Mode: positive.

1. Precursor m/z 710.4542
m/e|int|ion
59.0497|671|C3H7O+
87.0443|2478|C4H7O2+
89.0599|10000|C4H9O2+
131.0707|409|C6H11O3+
133.0862|4517|C6H13O3+
177.1121|858|C8H17O4+
710.4566|1488|precursor
Ion C31H68NO16+, likely [M+NH4]+ of C31H64O16; structure open. Class: Organooxygen compounds. Estimated probability 0.86. Observed at 240 s.
Chance of each structure for C31H64O16 [M+NH4]+: 0.15 COCCOCCOCCOCCOCCOCCOCCOCCOCCOCCOCCOCCOCCOCCOCCO; 0.03 OCCOCCOCCOCCOCCOCCOCCCOCCOCCOCCOCCOCCOCCOCCOCCO (in silico); 0.03 CC(COCCOCCOCCOCCOCCOCCOCCO)OCCOCCOCCOCCOCCOCCOCCO (in silico); 0.03 OCCOCCOCCOCCOCCOCCOCCOCCCOCCOCCOCCOCCOCCOCCOCCO (in silico); 0.76 not listed

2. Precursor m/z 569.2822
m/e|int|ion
68.0499|686|C4H6N+
70.0655|1719|C4H8N+
86.0602|362|
95.0494|496|C6H7O+
112.0759|1770|C6H10NO+
114.0552|2849|C5H8NO2+
116.0707|1542|C5H10NO2+
128.0708|3098|C6H10NO2+
131.0817|1268|C5H11N2O2+
158.0815|2837|C7H12NO3+
170.0813|1373|C8H12NO3+
173.0929|625|C7H13N2O3+
197.1289|499|C10H17N2O2+
267.1348|822|C13H19N2O4+
285.1447|10000|C13H21N2O5+
569.2834|5610|precursor
Tentative composition C26H41N4O10+. Another ion of the same compound would help confirm this. Estimated probability 0.68. Observed at 203 s.

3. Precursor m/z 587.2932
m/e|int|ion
70.0655|909|C4H8N+
86.0602|873|C4H8NO+
112.0758|804|C6H10NO+
113.0598|682|C6H9O2+
114.0551|3435|C5H8NO2+
116.0708|942|C5H10NO2+
128.0708|1593|C6H10NO2+
131.0817|10000|C5H11N2O2+
155.0817|471|C7H11N2O2+
158.0814|1604|C7H12NO3+
170.0815|939|C8H12NO3+
173.0923|7222|C7H13N2O3+
191.1028|1720|C7H15N2O4+
285.1446|6421|C13H21N2O5+
303.1551|2952|C13H23N2O6+
475.2405|1970|
569.2822|472|C26H41N4O10+
587.2931|2399|precursor
Ion C26H43N4O11+, likely [M+H]+ of C26H42N4O11; structure open. This scan alone may not settle the call. Estimated probability 0.89. Observed at 204 s.
Chance of each structure for C26H42N4O11 [M+H]+: 0.18 CC(=O)NC(CCCN(O)C(=O)C=C(C)CCOC(=O)C(CCCN(O)C(=O)C=C(C)CCO)NC(C)=O)C(=O)O (in silico); 0.82 not listed

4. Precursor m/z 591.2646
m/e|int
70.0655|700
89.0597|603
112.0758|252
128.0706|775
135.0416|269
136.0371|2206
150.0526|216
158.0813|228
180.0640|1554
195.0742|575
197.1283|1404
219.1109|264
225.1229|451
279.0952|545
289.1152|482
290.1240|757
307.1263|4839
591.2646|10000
Fragments with one fitting formula: 89.0597 C4H9O2+, 70.0655 C4H8N+. No confident formula. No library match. Observed at 223 s.

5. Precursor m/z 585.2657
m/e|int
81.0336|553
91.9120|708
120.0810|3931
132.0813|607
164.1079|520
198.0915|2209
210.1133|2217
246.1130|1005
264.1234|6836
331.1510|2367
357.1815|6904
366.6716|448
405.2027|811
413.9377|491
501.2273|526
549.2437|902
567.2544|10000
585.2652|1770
Losses from the precursor: H2O to 567.2544. Fragments with one fitting formula: 132.0813 C9H10N+, 120.0810 C8H10N+. Possible markers: 120.0810 (phenylalanine immonium). Formula candidates: C27H41N2O12+, score 0.37. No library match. Observed at 246 s.

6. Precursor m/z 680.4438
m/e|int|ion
59.0497|549|C3H7O+
87.0443|1948|C4H7O2+
89.0599|10000|C4H9O2+
131.0705|430|C6H11O3+
133.0861|5024|C6H13O3+
177.1124|1128|C8H17O4+
663.4175|355|
680.4437|1754|precursor
Ion C30H66NO15+, likely [M+NH4]+ of C30H62O15; structure open. Class: Organooxygen compounds. Estimated probability 0.87. Observed at 250 s.
Chance of each structure for C30H62O15 [M+NH4]+: 0.43 CCOCCOCCOCCOCCOCCOCCOCCOCCOCCOCCOCCOCCOCCOCCO; 0.17 OCCOCCOCCOCCOCCOCCOCCCCOCCOCCOCCOCCOCCOCCOCCO; 0.40 not listed

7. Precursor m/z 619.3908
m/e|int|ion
59.0497|416|C3H7O+
87.0442|1957|C4H7O2+
89.0599|10000|C4H9O2+
133.0861|5000|C6H13O3+
177.1125|1362|C8H17O4+
619.3912|1252|precursor
Tentative composition C28H59O14+. Estimated probability 0.65. Observed at 244 s.

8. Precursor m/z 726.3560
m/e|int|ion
67.0547|3372|C5H7+
70.0656|557|C4H8N+
85.0651|1495|C5H9O+
86.0602|325|
94.0289|5049|C5H4NO+
95.0493|6621|C6H7O+
113.0599|8169|C6H9O2+
114.0555|491|C5H8NO2+
130.0501|10000|C5H8NO3+
131.0816|916|C5H11N2O2+
224.0929|527|
226.1188|362|
355.1976|500|
726.3517|1183|precursor
Tentative composition C33H52N5O13+. Estimated probability 0.58. Observed at 213 s.

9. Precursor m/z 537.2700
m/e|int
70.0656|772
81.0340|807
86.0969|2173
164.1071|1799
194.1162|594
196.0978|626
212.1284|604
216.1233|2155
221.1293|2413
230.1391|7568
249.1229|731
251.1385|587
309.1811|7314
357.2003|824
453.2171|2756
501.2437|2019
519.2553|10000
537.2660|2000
Fragments with one fitting formula: 86.0969 C5H12N+, 70.0656 C4H8N+. Possible markers: 86.0969 (leucine or isoleucine immonium). No confident formula. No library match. Observed at 216 s.

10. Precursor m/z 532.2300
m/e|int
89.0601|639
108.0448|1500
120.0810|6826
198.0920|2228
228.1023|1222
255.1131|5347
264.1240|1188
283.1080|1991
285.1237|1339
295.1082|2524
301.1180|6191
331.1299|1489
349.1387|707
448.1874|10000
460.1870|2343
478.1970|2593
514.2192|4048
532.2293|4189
Losses from the precursor: H2O to 514.2192, 3 H2O to 478.1970. Formula candidates: C24H39NO10P+, score 0.67; C26H34N3O9+, score 0.17; C29H35NNaO7+, score 0.09. The first would be C24H38NO10P as [M+H]+. If C24H39NO10P+: peaks explained: 514.2192 C24H37NO9P+, 460.1870 C24H31NO6P+, 448.1874 C23H31NO6P+, 349.1387 C15H26O7P+, 331.1299 C15H24O6P+, 301.1180 C14H22O5P+, 295.1082 C15H20O4P+, 285.1237 C14H22O4P+, 283.1080 C14H20O4P+, 264.1240 C14H18NO4+, 255.1131 C13H20O3P+, 228.1023 C14H14NO2+, 198.0920 C13H12NO+, 120.0810 C8H10N+, 108.0448 C6H6NO+, 89.0601 C4H9O2+. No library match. Observed at 222 s.

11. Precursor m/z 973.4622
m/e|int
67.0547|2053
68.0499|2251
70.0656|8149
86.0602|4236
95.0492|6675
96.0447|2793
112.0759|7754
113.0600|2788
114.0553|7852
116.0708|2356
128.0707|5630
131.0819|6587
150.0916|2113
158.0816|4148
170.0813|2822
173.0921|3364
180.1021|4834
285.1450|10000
Fragments with one fitting formula: 116.0708 C5H10NO2+, 114.0553 C5H8NO2+, 86.0602 C4H8NO+, 70.0656 C4H8N+, 68.0499 C4H6N+, 67.0547 C5H7+. Possible markers: 70.0656 (proline immonium). No confident formula. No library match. Observed at 229 s.

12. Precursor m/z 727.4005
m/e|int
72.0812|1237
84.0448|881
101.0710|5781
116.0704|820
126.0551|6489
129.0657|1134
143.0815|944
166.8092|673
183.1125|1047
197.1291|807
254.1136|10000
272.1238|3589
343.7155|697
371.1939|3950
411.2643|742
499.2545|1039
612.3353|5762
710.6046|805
Fragments with one fitting formula: 116.0704 C5H10NO2+, 101.0710 C4H9N2O+, 84.0448 C4H6NO+, 72.0812 C4H10N+. Formula candidates: C32H55N8O11+, score 0.13. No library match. Observed at 218 s.

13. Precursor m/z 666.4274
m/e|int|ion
87.0443|1815|C4H7O2+
89.0599|10000|C4H9O2+
131.0703|434|C6H11O3+
133.0861|5464|C6H13O3+
177.1125|1066|C8H17O4+
649.4000|507|C29H61O15+
666.4280|1837|precursor
Ion C29H64NO15+, likely [M+NH4]+ of C29H60O15; structure open. Class: Organooxygen compounds. Estimated probability 0.83. Observed at 233 s.
Chance of each structure for C29H60O15 [M+NH4]+: 0.16 COCCOCCOCCOCCOCCOCCOCCOCCOCCOCCOCCOCCOCCOCCO; 0.06 OCCOCCOCCOCCOCCOCCOCCCOCCOCCOCCOCCOCCOCCOCCO (in silico); 0.78 not listed

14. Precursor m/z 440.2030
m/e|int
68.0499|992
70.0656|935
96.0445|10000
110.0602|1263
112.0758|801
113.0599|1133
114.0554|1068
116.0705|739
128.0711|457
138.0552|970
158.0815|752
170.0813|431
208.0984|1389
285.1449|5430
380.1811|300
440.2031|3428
Fragments with one fitting formula: 116.0705 C5H10NO2+, 114.0554 C5H8NO2+, 70.0656 C4H8N+, 68.0499 C4H6N+. Formula candidates: C20H30N3O8+, score 0.09; C18H35NO9P+, score 0.08. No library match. Observed at 204 s.

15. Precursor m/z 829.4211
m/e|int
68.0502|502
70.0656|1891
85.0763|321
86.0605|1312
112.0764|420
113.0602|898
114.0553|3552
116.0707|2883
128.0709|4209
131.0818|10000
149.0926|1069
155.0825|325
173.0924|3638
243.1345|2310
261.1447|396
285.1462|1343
Fragments with one fitting formula: 116.0707 C5H10NO2+, 114.0553 C5H8NO2+, 86.0605 C4H8NO+, 70.0656 C4H8N+, 68.0502 C4H6N+. Possible markers: 70.0656 (proline immonium). No confident formula. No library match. Observed at 221 s.

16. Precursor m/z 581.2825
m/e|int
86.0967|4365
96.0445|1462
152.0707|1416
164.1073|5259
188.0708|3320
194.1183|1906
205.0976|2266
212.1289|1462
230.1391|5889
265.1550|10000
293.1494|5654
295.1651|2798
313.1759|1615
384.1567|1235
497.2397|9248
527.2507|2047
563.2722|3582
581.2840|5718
Losses from the precursor: H2O to 563.2722, 3 H2O to 527.2507. Fragments with one fitting formula: 86.0967 C5H12N+. Possible markers: 86.0967 (leucine or isoleucine immonium). Formula candidates: C27H41N4O10+, score 0.20; C32H41N2O8+, score 0.12. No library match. Observed at 207 s.

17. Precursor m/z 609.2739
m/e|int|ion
70.0656|1201|C4H8N+
95.0492|429|C6H7O+
112.0759|601|C6H10NO+
114.0551|955|C5H8NO2+
128.0708|1693|C6H10NO2+
135.0421|756|C6H8NaO2+
136.0370|2957|
158.0816|949|C7H12NO3+
178.0473|591|
180.0632|2241|
195.0743|936|
197.1288|1696|
225.1236|907|
285.1437|614|
290.1235|767|
307.1264|10000|
325.1372|4187|
609.2754|9585|precursor
Ion C26H42N4NaO11+, likely [M+Na]+ of C26H42N4O11; structure open. Estimated probability 0.78. Observed at 202 s.
Chance of each structure for C26H42N4O11 [M+Na]+: 0.22 CC(=O)NC(CCCN(O)C(=O)C=C(C)CCOC(=O)C(CCCN(O)C(=O)C=C(C)CCO)NC(C)=O)C(=O)O (in silico); 0.78 not listed

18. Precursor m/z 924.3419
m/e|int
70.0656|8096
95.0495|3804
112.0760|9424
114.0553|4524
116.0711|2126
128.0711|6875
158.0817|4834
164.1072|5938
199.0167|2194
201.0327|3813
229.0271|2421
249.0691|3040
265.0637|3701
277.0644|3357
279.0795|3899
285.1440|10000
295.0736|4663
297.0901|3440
Fragments with one fitting formula: 116.0711 C5H10NO2+, 114.0553 C5H8NO2+, 70.0656 C4H8N+. Possible markers: 70.0656 (proline immonium). No confident formula. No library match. Observed at 227 s.

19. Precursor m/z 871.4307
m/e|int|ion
68.0500|864|C4H6N+
70.0656|2474|C4H8N+
86.0603|3137|C4H8NO+
95.0493|1552|C6H7O+
96.0445|891|C5H6NO+
112.0759|3225|C6H10NO+
113.0598|1042|C6H9O2+
113.0713|765|C5H9N2O+
114.0552|4585|C5H8NO2+
116.0710|817|C5H10NO2+
128.0708|1840|C6H10NO2+
131.0817|10000|C5H11N2O2+
158.0813|1685|C7H12NO3+
170.0819|1035|C8H12NO3+
173.0924|8237|C7H13N2O3+
239.1387|807|C12H19N2O3+
267.1341|2449|
285.1447|5278|
Tentative composition C39H63N6O16+. Estimated probability 0.80. Observed at 250 s.

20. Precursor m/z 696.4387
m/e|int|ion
87.0442|1729|C4H7O2+
89.0599|10000|C4H9O2+
133.0860|5605|C6H13O3+
177.1125|988|C8H17O4+
679.4080|378|
696.4393|1498|precursor
[M+NH4]+ of C30H62O16, probably HO-PEG15-OH, OCCOCCOCCOCCOCCOCCOCCOCCOCCOCCOCCOCCOCCOCCOCCO. Class: Organooxygen compounds. Estimated probability 0.89. Observed at 223 s.
Chance of each structure for C30H62O16 [M+NH4]+: 0.89 HO-PEG15-OH, OCCOCCOCCOCCOCCOCCOCCOCCOCCOCCOCCOCCOCCOCCOCCO; 0.11 not listed

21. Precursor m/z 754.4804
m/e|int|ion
87.0443|2404|C4H7O2+
89.0599|10000|C4H9O2+
133.0860|5083|C6H13O3+
177.1125|649|C8H17O4+
754.4799|898|precursor
[M+NH4]+ of C33H68O17; a weak lead is OCCCOCCOCCOCCOCCOCCOCCOCCOCCOCCOCCOCCOCCOCCOCCOCCO or something close to it. Estimated probability 0.51. Observed at 246 s.
Chance of each structure for C33H68O17 [M+NH4]+: 0.30 COCCOCCOCCOCCOCCOCCOCCOCCOCCOCCOCCOCCOCCOCCOCCOCCO; 0.04 OCCCOCCOCCOCCOCCOCCOCCOCCOCCOCCOCCOCCOCCOCCOCCOCCO; 0.66 not listed

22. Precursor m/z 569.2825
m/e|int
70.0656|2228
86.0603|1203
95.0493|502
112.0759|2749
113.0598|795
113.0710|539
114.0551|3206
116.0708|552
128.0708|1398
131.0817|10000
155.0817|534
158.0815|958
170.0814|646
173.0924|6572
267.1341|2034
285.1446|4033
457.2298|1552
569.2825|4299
Fragments with one fitting formula: 116.0708 C5H10NO2+, 114.0551 C5H8NO2+, 86.0603 C4H8NO+, 70.0656 C4H8N+. Possible markers: 70.0656 (proline immonium). Formula candidates: C26H41N4O10+, score 0.11; C31H41N2O8+, score 0.10. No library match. Observed at 224 s.

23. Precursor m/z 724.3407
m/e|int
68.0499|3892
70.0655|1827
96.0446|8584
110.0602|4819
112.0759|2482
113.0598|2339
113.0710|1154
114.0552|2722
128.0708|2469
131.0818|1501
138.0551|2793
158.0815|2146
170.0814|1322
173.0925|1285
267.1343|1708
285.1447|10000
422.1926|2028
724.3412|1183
Fragments with one fitting formula: 114.0552 C5H8NO2+, 70.0655 C4H8N+, 68.0499 C4H6N+. Possible markers: 70.0655 (proline immonium). No confident formula. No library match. Observed at 230 s.

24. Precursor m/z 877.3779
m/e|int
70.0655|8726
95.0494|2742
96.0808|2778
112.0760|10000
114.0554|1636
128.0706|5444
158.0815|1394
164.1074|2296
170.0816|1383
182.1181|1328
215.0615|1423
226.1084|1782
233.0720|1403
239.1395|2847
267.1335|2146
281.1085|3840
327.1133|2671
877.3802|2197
Fragments with one fitting formula: 114.0554 C5H8NO2+, 70.0655 C4H8N+. Possible markers: 70.0655 (proline immonium). No confident formula. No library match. Observed at 231 s.

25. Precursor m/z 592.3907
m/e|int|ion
59.0497|630|C3H7O+
87.0443|1282|C4H7O2+
89.0599|10000|C4H9O2+
103.0754|389|
131.0704|389|
133.0861|5615|C6H13O3+
147.1018|455|C7H15O3+
177.1124|1110|C8H17O4+
575.3644|1163|C26H55O13+
592.3913|2803|precursor
Ion C26H58NO13+, likely [M+NH4]+ of C26H54O13; structure open. Class: Organooxygen compounds. Estimated probability 0.75. Observed at 237 s.
Chance of each structure for C26H54O13 [M+NH4]+: 0.30 CCOCCOCCOCCOCCOCCOCCOCCOCCOCCOCCOCCOCCO; 0.05 OCCOCCOCCOCCOCCOCCCCOCCOCCOCCOCCOCCOCCO; 0.65 not listed

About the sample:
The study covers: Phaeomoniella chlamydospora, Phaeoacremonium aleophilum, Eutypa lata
Mass spectrometer: Q Exactive
This injection: material: fungal culture extract
Title: Fungal Siderophores
